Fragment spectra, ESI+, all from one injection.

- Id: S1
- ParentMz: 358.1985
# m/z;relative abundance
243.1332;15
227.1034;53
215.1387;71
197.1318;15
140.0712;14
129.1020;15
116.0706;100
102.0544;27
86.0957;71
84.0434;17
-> [M+H]+ of C16H27N3O6; a weak lead is Glu-Leu-Pro, CC(C)CC(NC(=O)C(N)CCC(=O)O)C(=O)N1CCCC1C(=O)O or something close to it. Likely class: Carboxylic acids and derivatives. Estimated probability 0.50. RT 204 s.
Annotated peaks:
243.1332 = C11H19N2O4+
227.1034 = C10H15N2O4+
215.1387 = C10H19N2O3+
197.1318 = C15H17+
140.0712 = C7H10NO2+
129.1020 = C6H13N2O+
116.0706 = C5H10NO2+
102.0544 = C4H8NO2+
86.0957 = C5H12N+
84.0434 = C4H6NO+
Possible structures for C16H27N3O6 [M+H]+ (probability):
Glu-Leu-Pro, CC(C)CC(NC(=O)C(N)CCC(=O)O)C(=O)N1CCCC1C(=O)O 0.27
Glu-Ile-Pro, CCC(C)C(NC(=O)C(N)CCC(=O)O)C(=O)N1CCCC1C(=O)O 0.12
something else 0.61

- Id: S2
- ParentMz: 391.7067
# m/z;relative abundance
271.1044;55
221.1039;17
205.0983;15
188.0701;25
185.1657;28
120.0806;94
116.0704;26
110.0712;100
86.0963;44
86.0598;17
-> Low-mass fragments fit 120.0806 C8H10N+, 116.0704 C5H10NO2+, 86.0963 C5H12N+, 86.0598 C4H8NO+. Often a marker: 120.0806 (phenylalanine immonium), 86.0963 (leucine or isoleucine immonium); isomers are possible. RT 217 s.

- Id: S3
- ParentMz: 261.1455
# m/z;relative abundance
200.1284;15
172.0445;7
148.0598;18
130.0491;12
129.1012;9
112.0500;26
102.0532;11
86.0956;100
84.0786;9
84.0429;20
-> C11H21N2O5+; most likely C11H20N2O5 as [M+H]+. No structure assigned. Likely class: Carboxylic acids and derivatives. This scan alone may not settle the call. Estimated probability 0.93. RT 76 s.
Annotated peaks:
200.1284 = C10H18NO3+ (loss of CH3NO2)
148.0598 = C5H10NO4+
130.0491 = C5H8NO3+
129.1012 = C6H13N2O+
86.0956 = C5H12N+

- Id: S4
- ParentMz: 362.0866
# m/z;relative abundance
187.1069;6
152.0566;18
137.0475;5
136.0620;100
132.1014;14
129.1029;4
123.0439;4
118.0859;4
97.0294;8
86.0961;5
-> C11H17N5O7P+; most likely C11H16N5O7P as [M+H]+. No structure assigned. Estimated probability 0.75. RT 67 s.
Annotated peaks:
187.1069 = C8H15N2O3+
152.0566 = C5H6N5O+
136.0620 = C5H6N5+
132.1014 = C6H14NO2+
129.1029 = C6H13N2O+
86.0961 = C5H12N+
Possible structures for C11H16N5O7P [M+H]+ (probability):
COP(=O)(O)OCC1OC(n2cnc3c(N)ncnc32)C(O)C1O 0.30
2'-O-methyladenosine 5'-monophosphate, COC1C(O)C(COP(=O)(O)O)OC1n1cnc2c(N)ncnc21 0.05
something else 0.65

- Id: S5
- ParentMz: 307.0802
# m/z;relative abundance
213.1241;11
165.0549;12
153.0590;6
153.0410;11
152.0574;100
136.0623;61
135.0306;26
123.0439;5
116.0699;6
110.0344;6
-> Low-mass fragments fit 116.0699 C5H10NO2+, 110.0344 C4H4N3O+. RT 130 s.

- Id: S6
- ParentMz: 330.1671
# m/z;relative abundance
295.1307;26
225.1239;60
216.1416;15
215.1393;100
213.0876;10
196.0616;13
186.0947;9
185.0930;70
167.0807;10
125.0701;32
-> Likely Asp-Pro-Val, CC(C)C(NC(=O)C1CCCN1C(=O)C(N)CC(=O)O)C(=O)O or a close isomer (C14H23N3O6, [M+H]+). Estimated probability 0.76. RT 116 s.
Annotated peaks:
225.1239 = C11H17N2O3+
215.1393 = C10H19N2O3+
213.0876 = C9H13N2O4+
185.0930 = C8H13N2O3+
167.0807 = C8H11N2O2+
125.0701 = C6H9N2O+
Possible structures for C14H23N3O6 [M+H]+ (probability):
Asp-Pro-Val, CC(C)C(NC(=O)C1CCCN1C(=O)C(N)CC(=O)O)C(=O)O 0.76
something else 0.24

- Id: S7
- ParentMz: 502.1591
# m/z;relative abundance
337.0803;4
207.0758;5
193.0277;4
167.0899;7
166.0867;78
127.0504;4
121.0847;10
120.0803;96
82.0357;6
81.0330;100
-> Low-mass fragments fit 120.0803 C8H10N+. Often a marker: 120.0803 (phenylalanine immonium); isomers are possible. Ranked ion formulas (unconfirmed): C20H29N3O10P+ (94% of fragment height). RT 105 s.

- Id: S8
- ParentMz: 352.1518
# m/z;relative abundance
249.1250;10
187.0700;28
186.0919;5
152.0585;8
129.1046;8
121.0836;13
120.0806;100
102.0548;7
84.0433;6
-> Likely Phe-Glu-Gly, NC(Cc1ccccc1)C(=O)NC(CCC(=O)O)C(=O)NCC(=O)O or a close isomer (C16H21N3O6, [M+H]+). Estimated probability 0.76. RT 139 s.
Annotated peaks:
187.0700 = C7H11N2O4+
186.0919 = C12H12NO+
120.0806 = C8H10N+
102.0548 = C4H8NO2+
Possible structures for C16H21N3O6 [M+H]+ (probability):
Phe-Glu-Gly, NC(Cc1ccccc1)C(=O)NC(CCC(=O)O)C(=O)NCC(=O)O 0.76
something else 0.24

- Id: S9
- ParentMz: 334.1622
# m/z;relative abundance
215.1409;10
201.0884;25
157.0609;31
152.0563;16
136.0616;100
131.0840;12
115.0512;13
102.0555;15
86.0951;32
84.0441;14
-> Low-mass fragments fit 102.0555 C4H8NO2+, 84.0441 C4H6NO+. RT 160 s.

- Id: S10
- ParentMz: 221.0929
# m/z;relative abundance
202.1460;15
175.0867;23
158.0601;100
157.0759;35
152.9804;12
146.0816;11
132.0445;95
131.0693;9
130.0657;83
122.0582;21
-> [M+H]+ of C11H12N2O3; best candidate, uncertain: Oxindolylalanine, NC(CC1C(=O)Nc2ccccc21)C(=O)O. Estimated probability 0.53. RT 107 s.
Annotated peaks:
175.0867 = C10H11N2O+ (loss of CH2O2)
158.0601 = C10H8NO+ (loss of CH5NO2)
157.0759 = C10H9N2+ (loss of CH2O2 + H2O)
132.0445 = C8H6NO+ (loss of C3H7NO2)
130.0657 = C9H8N+ (loss of C2H5NO3)
Possible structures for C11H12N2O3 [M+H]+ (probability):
Oxindolylalanine, NC(CC1C(=O)Nc2ccccc21)C(=O)O 0.53
2-amino-3-(3-hydroxyindol-3-yl)propanoic acid, NC(CC1(O)C=Nc2ccccc21)C(=O)O 0.03
NC1CC2(O)C(O)c3ccccc3N2C1=O (in silico) 0.03
something else 0.41

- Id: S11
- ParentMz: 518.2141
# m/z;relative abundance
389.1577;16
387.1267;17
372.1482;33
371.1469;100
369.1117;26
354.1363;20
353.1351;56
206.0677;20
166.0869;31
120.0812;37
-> Low-mass fragments fit 166.0869 C9H12NO2+, 120.0812 C8H10N+. Often a marker: 120.0812 (phenylalanine immonium); isomers are possible. RT 101 s.

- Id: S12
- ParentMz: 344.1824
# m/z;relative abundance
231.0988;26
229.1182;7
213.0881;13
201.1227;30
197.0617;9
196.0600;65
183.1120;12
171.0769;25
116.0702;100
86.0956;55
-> [M+H]+ of C15H25N3O6; a weak lead is Leu-Asp-Pro, CC(C)CC(N)C(=O)NC(CC(=O)O)C(=O)N1CCCC1C(=O)O or something close to it. Likely class: Polypeptides. Estimated probability 0.52. RT 188 s.
Annotated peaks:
231.0988 = C12H13N3O2+•
229.1182 = C10H17N2O4+
213.0881 = C12H11N3O+•
201.1227 = C9H17N2O3+
196.0600 = C9H10NO4+
183.1120 = C9H15N2O2+
171.0769 = C7H11N2O3+
116.0702 = C5H10NO2+
86.0956 = C5H12N+
Possible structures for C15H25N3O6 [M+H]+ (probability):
Ile-Asp-Pro, CCC(C)C(N)C(=O)NC(CC(=O)O)C(=O)N1CCCC1C(=O)O 0.18
Leu-Asp-Pro, CC(C)CC(N)C(=O)NC(CC(=O)O)C(=O)N1CCCC1C(=O)O 0.17
something else 0.65

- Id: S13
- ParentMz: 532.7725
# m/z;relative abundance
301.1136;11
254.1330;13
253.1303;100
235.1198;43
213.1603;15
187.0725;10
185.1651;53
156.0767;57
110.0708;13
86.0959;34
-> Low-mass fragments fit 110.0708 C5H8N3+, 86.0959 C5H12N+. Often a marker: 86.0959 (leucine or isoleucine immonium); isomers are possible. RT 214 s.

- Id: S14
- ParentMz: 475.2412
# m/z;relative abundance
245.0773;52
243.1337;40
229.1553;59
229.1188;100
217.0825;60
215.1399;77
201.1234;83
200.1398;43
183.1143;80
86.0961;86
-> Low-mass fragments fit 86.0961 C5H12N+. Often a marker: 86.0961 (leucine or isoleucine immonium); isomers are possible. RT 214 s.

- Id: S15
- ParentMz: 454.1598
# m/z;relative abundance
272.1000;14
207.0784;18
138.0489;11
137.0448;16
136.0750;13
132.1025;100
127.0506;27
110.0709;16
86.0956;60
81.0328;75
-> Low-mass fragments fit 132.1025 C6H14NO2+, 110.0709 C5H8N3+, 86.0956 C5H12N+. Often a marker: 110.0709 (histidine immonium), 86.0956 (leucine or isoleucine immonium); isomers are possible. RT 65 s.

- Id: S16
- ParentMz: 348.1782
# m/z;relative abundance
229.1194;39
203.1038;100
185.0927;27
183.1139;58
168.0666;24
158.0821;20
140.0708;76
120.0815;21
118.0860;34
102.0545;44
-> C14H26N3O7+; most likely C14H25N3O7 as [M+H]+. No structure assigned. Estimated probability 0.94. RT 102 s.
Annotated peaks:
229.1194 = C10H17N2O4+
185.0927 = C8H13N2O3+
140.0708 = C7H10NO2+
120.0815 = C8H10N+
118.0860 = C5H12NO2+
102.0545 = C4H8NO2+
Possible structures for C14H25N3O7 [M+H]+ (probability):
Thr-Glu-Val, CC(C)C(NC(=O)C(CCC(=O)O)NC(=O)C(N)C(C)O)C(=O)O 0.46
Val-Glu-Thr, CC(C)C(N)C(=O)NC(CCC(=O)O)C(=O)NC(C(=O)O)C(C)O 0.04
something else 0.50

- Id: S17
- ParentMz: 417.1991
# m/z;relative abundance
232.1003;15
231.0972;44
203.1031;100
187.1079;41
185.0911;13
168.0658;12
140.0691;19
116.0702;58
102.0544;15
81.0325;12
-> Low-mass fragments fit 168.0658 C8H10NO3+, 116.0702 C5H10NO2+, 102.0544 C4H8NO2+. RT 109 s.

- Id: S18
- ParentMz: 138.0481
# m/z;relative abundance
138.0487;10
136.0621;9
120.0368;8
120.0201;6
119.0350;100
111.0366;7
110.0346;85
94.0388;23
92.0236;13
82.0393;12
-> No annotation. RT 72 s.

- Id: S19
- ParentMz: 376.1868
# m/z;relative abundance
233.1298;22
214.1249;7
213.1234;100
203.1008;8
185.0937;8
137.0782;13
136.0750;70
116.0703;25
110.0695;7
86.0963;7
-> [M+H]+ of C19H25N3O5; a weak lead is Tyr-Pro-Pro, NC(Cc1ccc(O)cc1)C(=O)N1CCCC1C(=O)N1CCCC1C(=O)O or something close to it. Likely class: Polypeptides. Estimated probability 0.61. RT 201 s.
Annotated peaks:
213.1234 = C10H17N2O3+
136.0750 = C8H10NO+
116.0703 = C5H10NO2+
86.0963 = C5H12N+
Possible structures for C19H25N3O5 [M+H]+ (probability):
Tyr-Pro-Pro, NC(Cc1ccc(O)cc1)C(=O)N1CCCC1C(=O)N1CCCC1C(=O)O 0.61
something else 0.39

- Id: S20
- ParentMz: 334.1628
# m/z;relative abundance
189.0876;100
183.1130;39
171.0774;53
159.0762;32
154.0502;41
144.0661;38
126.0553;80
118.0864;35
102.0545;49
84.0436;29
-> [M+H]+ of C13H23N3O7; a weak lead is Ser-Glu-Val, CC(C)C(NC(=O)C(CCC(=O)O)NC(=O)C(N)CO)C(=O)O or something close to it. Estimated probability 0.53. RT 81 s.
Annotated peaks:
189.0876 = C7H13N2O4+
183.1130 = C9H15N2O2+
159.0762 = C6H11N2O3+
154.0502 = C7H8NO3+
144.0661 = C6H10NO3+
126.0553 = C6H8NO2+
118.0864 = C5H12NO2+
102.0545 = C4H8NO2+
84.0436 = C4H6NO+
Possible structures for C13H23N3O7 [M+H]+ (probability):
Ser-Glu-Val, CC(C)C(NC(=O)C(CCC(=O)O)NC(=O)C(N)CO)C(=O)O 0.53
Glu-Ser-Val, CC(C)C(NC(=O)C(CO)NC(=O)C(N)CCC(=O)O)C(=O)O 0.04
something else 0.43

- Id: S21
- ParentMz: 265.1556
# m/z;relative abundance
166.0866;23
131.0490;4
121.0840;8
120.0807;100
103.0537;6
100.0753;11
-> [M+H]+ of C14H20N2O3; a weak lead is 2-(5-aminopentanoylamino)-3-phenylpropanoic acid, NCCCCC(=O)NC(Cc1ccccc1)C(=O)O or something close to it. Likely class: Carboxylic acids and derivatives. Estimated probability 0.52. RT 104 s.
Annotated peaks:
166.0866 = C9H12NO2+ (loss of C5H9NO)
120.0807 = C8H10N+
103.0537 = C8H7+
100.0753 = C5H10NO+
Possible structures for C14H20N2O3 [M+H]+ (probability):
2-(5-aminopentanoylamino)-3-phenylpropanoic acid, NCCCCC(=O)NC(Cc1ccccc1)C(=O)O 0.24
2-(4-aminopentanoylamino)-3-phenylpropanoic acid, CC(N)CCC(=O)NC(Cc1ccccc1)C(=O)O 0.11
2-[(4-amino-2-methylbutanoyl)amino]-3-phenylpropanoic acid, CC(CCN)C(=O)NC(Cc1ccccc1)C(=O)O 0.04
something else 0.61

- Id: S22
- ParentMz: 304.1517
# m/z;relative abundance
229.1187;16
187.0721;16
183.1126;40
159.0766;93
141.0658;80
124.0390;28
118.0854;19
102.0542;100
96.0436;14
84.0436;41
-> [M+H]+ of C12H21N3O6; a weak lead is Gly-Glu-Val, CC(C)C(NC(=O)C(CCC(=O)O)NC(=O)CN)C(=O)O or something close to it. Estimated probability 0.50. RT 78 s.
Annotated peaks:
229.1187 = C10H17N2O4+ (loss of C2H5NO2)
187.0721 = C7H11N2O4+
183.1126 = C9H15N2O2+
159.0766 = C6H11N2O3+
141.0658 = C6H9N2O2+
124.0390 = C6H6NO2+
118.0854 = C5H12NO2+
102.0542 = C4H8NO2+
96.0436 = C5H6NO+
84.0436 = C4H6NO+
Possible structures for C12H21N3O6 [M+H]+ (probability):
Gly-Glu-Val, CC(C)C(NC(=O)C(CCC(=O)O)NC(=O)CN)C(=O)O 0.50
something else 0.50

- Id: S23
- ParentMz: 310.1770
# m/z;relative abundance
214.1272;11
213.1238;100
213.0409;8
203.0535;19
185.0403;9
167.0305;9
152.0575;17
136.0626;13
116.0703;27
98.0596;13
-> C15H24N3O4+; most likely C15H23N3O4 as [M+H]+. No structure assigned. This scan alone may not settle the call. Estimated probability 0.72. RT 112 s.
Annotated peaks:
213.1238 = C10H17N2O3+ (loss of C5H7NO)
152.0575 = C7H8N2O2+•
136.0626 = C7H8N2O+•
116.0703 = C5H10NO2+
98.0596 = C5H8NO+
Possible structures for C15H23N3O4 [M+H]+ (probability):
Pro-Pro-Pro, O=C(O)C1CCCN1C(=O)C1CCCN1C(=O)C1CCCN1 0.29
CC(O)C1C(=O)N2CCCC2C(=O)N2CCCC2C(=O)N1C (in silico) 0.03
something else 0.68

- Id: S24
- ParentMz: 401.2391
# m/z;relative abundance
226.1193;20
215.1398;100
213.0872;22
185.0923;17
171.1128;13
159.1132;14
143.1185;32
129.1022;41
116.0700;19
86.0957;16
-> Best ion formula, uncertain: C18H33N4O6+. This scan alone may not settle the call. Estimated probability 0.56. RT 207 s.
Annotated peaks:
226.1193 = C10H16N3O3+
215.1398 = C10H19N2O3+
213.0872 = C9H13N2O4+
185.0923 = C8H13N2O3+
171.1128 = C8H15N2O2+
159.1132 = C7H15N2O2+
143.1185 = C7H15N2O+
129.1022 = C6H13N2O+
116.0700 = C5H10NO2+
86.0957 = C5H12N+

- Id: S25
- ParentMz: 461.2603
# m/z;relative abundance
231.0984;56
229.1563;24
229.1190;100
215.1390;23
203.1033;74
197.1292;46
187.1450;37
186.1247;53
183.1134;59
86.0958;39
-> C20H37N4O8+; most likely C20H36N4O8 as [M+H]+. No structure assigned. This scan alone may not settle the call. Estimated probability 0.91. RT 212 s.
Annotated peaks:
231.0984 = C9H15N2O5+
229.1563 = C14H19N3+•
229.1190 = C10H17N2O4+
215.1390 = C10H19N2O3+
203.1033 = C8H15N2O4+
197.1292 = C10H17N2O2+
187.1450 = C9H19N2O2+
183.1134 = C9H15N2O2+
86.0958 = C5H12N+
Possible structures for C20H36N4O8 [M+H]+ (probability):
CC(C)CC(NC(=O)C(CCC(=O)O)NC(=O)C(NC(=O)C(N)C(C)C)C(C)O)C(=O)O (in silico) 0.08
CCC(C)C(NC(=O)C(CCC(=O)O)NC(=O)C(NC(=O)C(N)C(C)C)C(C)O)C(=O)O (in silico) 0.06
something else 0.86

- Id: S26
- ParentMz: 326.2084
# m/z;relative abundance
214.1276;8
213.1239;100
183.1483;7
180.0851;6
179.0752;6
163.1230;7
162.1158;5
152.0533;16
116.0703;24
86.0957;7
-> [M+H]+ of C16H27N3O4; a weak lead is Ile-Pro-Pro, CCC(C)C(N)C(=O)N1CCCC1C(=O)N1CCCC1C(=O)O or something close to it. Likely class: Polypeptides. Estimated probability 0.51. RT 194 s.
Annotated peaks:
213.1239 = C10H17N2O3+
183.1483 = C10H19N2O+
163.1230 = C10H15N2+
116.0703 = C5H10NO2+
86.0957 = C5H12N+
Possible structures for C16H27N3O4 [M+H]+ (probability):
Leu-Pro-Pro, CC(C)CC(N)C(=O)N1CCCC1C(=O)N1CCCC1C(=O)O 0.30
Ile-Pro-Pro, CCC(C)C(N)C(=O)N1CCCC1C(=O)N1CCCC1C(=O)O 0.30
something else 0.40

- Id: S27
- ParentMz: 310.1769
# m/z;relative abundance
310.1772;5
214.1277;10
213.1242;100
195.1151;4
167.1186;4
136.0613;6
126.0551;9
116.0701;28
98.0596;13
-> [M+H]+ of C15H23N3O4; a weak lead is Pro-Pro-Pro, O=C(O)C1CCCN1C(=O)C1CCCN1C(=O)C1CCCN1 or something close to it. This scan alone may not settle the call. Estimated probability 0.61. RT 79 s.
Annotated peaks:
310.1772 = precursor
213.1242 = C10H17N2O3+ (loss of C5H7NO)
126.0551 = C6H8NO2+
116.0701 = C5H10NO2+
98.0596 = C5H8NO+
Possible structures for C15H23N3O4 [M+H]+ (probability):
Pro-Pro-Pro, O=C(O)C1CCCN1C(=O)C1CCCN1C(=O)C1CCCN1 0.61
something else 0.39

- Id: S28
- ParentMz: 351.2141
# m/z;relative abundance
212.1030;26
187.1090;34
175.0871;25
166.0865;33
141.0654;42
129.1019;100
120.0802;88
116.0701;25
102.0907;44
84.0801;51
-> Low-mass fragments fit 141.0654 C6H9N2O2+, 120.0802 C8H10N+, 116.0701 C5H10NO2+, 84.0801 C5H10N+. Often a marker: 120.0802 (phenylalanine immonium), 84.0801 (lysine or pipecolate immonium); isomers are possible. RT 208 s.

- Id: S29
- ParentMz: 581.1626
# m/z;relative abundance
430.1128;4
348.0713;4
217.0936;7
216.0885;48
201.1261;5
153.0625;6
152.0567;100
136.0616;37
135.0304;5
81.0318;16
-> [M+H]+ of C20H25N10O9P; a weak lead is Nc1nc2c(ncn2C2CC(O)C(COP(=O)(O)OCC3OC(n4cnc5c(N)ncnc54)CC3O)O2)c(=O)[nH]1 or something close to it. Likely class: Purine nucleotides. Estimated probability 0.51. RT 147 s.
Annotated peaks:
152.0567 = C5H6N5O+
136.0616 = C5H6N5+
135.0304 = C5H3N4O+
81.0318 = C3H3N3+•
Possible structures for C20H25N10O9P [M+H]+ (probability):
Nc1nc2c(ncn2C2CC(O)C(COP(=O)(O)OC3CC(n4cnc5c(N)ncnc54)OC3CO)O2)c(=O)[nH]1 0.25
Nc1nc2c(ncn2C2CC(O)C(COP(=O)(O)OCC3OC(n4cnc5c(N)ncnc54)CC3O)O2)c(=O)[nH]1 0.20
Nc1nc2c(ncn2C2CC(OP(=O)(O)OCC3OC(n4cnc5c(N)ncnc54)CC3O)C(CO)O2)c(=O)[nH]1 0.06
Nc1nc2c(ncn2C2OC(CO)CC2OP(=O)(O)OCC2OC(n3cnc4c(N)ncnc43)CC2O)c(=O)[nH]1 0.04
something else 0.45

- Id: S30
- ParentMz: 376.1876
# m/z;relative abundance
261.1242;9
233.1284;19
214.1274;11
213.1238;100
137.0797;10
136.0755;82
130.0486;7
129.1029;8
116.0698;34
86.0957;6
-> [M+H]+ of C19H25N3O5; a weak lead is Tyr-Pro-Pro, NC(Cc1ccc(O)cc1)C(=O)N1CCCC1C(=O)N1CCCC1C(=O)O or something close to it. Likely class: Polypeptides. Estimated probability 0.61. RT 203 s.
Annotated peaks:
261.1242 = C14H17N2O3+
233.1284 = C13H17N2O2+
213.1238 = C10H17N2O3+
136.0755 = C8H10NO+
129.1029 = C6H13N2O+
116.0698 = C5H10NO2+
86.0957 = C5H12N+
Possible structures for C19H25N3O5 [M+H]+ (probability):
Tyr-Pro-Pro, NC(Cc1ccc(O)cc1)C(=O)N1CCCC1C(=O)N1CCCC1C(=O)O 0.61
something else 0.39

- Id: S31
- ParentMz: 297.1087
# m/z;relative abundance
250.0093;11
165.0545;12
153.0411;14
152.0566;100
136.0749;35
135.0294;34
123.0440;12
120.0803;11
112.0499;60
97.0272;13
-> Ion formula C13H17N2O6+; adduct and structure open. This scan alone may not settle the call. RT 95 s.

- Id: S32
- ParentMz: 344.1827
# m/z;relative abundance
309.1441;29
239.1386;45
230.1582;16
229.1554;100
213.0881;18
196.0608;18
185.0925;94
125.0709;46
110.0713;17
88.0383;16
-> [M+H]+ of C15H25N3O6; a weak lead is Asp-Pro-Ile, CCC(C)C(NC(=O)C1CCCN1C(=O)C(N)CC(=O)O)C(=O)O or something close to it. Estimated probability 0.51. RT 205 s.
Annotated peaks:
309.1441 = C15H21N2O5+ (loss of H2O + NH3)
239.1386 = C12H19N2O3+
229.1554 = C11H21N2O3+
213.0881 = C12H11N3O+•
196.0608 = C9H10NO4+
185.0925 = C8H13N2O3+
125.0709 = C6H9N2O+
110.0713 = C5H8N3+
88.0383 = C3H6NO2+
Possible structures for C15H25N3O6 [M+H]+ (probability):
Asp-Pro-Ile, CCC(C)C(NC(=O)C1CCCN1C(=O)C(N)CC(=O)O)C(=O)O 0.17
Asp-Pro-Leu, CC(C)CC(NC(=O)C1CCCN1C(=O)C(N)CC(=O)O)C(=O)O 0.12
something else 0.71

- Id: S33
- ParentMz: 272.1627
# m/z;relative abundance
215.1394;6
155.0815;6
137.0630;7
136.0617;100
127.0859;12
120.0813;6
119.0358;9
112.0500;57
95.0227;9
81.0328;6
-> Low-mass fragments fit 120.0813 C8H10N+. RT 102 s.

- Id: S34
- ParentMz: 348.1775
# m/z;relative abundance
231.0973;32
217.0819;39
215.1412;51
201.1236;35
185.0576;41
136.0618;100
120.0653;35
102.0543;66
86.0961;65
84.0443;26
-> Best ion formula, uncertain: C14H26N3O7+. This spectrum alone may not be enough to confirm it. Estimated probability 0.53. RT 79 s.
Annotated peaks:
231.0973 = C9H15N2O5+
217.0819 = C8H13N2O5+
215.1412 = C13H17N3+•
201.1236 = C9H17N2O3+
185.0576 = C10H7N3O+•
120.0653 = C4H10NO3+
102.0543 = C4H8NO2+
86.0961 = C5H12N+
84.0443 = C4H6NO+
Possible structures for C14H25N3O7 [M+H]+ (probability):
Thr-Glu-Val, CC(C)C(NC(=O)C(CCC(=O)O)NC(=O)C(N)C(C)O)C(=O)O 0.17
something else 0.83

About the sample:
Sample origin: Kyphosus hawaiiensis
Mass spectrometer: maXis
Preparation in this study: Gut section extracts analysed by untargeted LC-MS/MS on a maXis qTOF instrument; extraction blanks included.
Treatment: Gracilaria diet
Setting: farmed
Material: gut (foregut or midgut)
Title: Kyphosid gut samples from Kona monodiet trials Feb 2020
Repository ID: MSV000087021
